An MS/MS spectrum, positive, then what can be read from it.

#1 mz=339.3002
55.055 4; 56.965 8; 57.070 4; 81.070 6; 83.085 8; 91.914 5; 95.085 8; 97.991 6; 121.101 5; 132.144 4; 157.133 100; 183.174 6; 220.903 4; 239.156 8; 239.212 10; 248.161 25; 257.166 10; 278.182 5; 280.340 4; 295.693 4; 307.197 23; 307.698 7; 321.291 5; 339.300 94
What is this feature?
Tentative composition C20H39N2O2+. Elutes at 6.2 min.

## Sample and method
Source: Mus musculus
Instrument: Q Exactive
This injection: latitude and longitude as deposited: 42.06 N, 87.67 W; treatment: MV; time: pre sleep deprivation; method: C18 reverse phase, positive mode, Q Exactive; strain: C57BL/6N; material: stool; sleep: sleep deprivation; extract: methanol-water (1:1)
Data set: ONR Primary - Stool
Accession: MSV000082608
